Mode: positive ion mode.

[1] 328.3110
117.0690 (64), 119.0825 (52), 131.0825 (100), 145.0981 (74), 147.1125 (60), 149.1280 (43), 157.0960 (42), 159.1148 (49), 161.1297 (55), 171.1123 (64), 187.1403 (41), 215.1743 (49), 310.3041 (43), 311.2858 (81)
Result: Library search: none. No formula scored well. Precursor loses NH3 to 311.2858. Retention 510 s.

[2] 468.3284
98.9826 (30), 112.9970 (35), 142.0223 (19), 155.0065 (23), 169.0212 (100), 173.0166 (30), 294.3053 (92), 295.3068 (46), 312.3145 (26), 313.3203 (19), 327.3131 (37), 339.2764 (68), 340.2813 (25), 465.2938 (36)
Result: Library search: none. No formula scored well. Precursor loses C2H8NO4P to 327.3131. Retention 416 s.

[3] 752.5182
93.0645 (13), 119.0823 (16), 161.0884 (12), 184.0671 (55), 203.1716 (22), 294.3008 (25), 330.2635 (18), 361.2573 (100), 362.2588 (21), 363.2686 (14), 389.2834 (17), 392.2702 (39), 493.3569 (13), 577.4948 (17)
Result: Tentative composition C42H75NO8P+. A better scan would help confirm this. Retention 432 s.

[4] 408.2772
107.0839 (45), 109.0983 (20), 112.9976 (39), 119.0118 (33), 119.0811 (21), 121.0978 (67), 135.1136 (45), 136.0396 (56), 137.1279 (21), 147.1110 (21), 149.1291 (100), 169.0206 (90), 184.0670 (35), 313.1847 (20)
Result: Tentative composition C23H38NO5+. Some main peaks are unassigned, so the spectrum may be mixed. Retention 426 s.

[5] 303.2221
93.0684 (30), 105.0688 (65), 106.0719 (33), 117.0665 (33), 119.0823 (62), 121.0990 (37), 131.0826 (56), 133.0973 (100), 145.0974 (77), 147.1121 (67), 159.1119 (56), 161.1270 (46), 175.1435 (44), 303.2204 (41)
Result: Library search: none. No formula scored well. Retention 481 s.

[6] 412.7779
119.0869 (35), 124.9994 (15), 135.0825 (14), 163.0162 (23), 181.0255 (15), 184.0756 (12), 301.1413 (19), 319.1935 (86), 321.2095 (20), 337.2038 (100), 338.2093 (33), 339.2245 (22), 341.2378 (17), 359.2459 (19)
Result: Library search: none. No formula scored well. Small ions: 119.0869 C9H11+. Retention 440 s.

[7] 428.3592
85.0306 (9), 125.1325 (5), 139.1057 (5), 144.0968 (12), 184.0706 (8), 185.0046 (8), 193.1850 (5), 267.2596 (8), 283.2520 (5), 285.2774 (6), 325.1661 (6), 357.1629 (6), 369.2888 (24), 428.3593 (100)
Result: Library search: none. No formula scored well. Precursor loses C3H9N to 369.2888. Small ions: 125.1325 C9H17+. Retention 460 s.

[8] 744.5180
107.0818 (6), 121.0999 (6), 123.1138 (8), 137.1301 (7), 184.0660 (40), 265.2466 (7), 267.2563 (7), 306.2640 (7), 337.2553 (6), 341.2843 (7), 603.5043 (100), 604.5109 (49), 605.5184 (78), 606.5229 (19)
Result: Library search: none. No formula scored well. Precursor loses C2H8NO4P to 603.5043. Retention 429 s.

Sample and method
Species: Homo sapiens
Mass spectrometer: maXis
Run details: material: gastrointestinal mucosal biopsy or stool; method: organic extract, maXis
Title: Human dataset
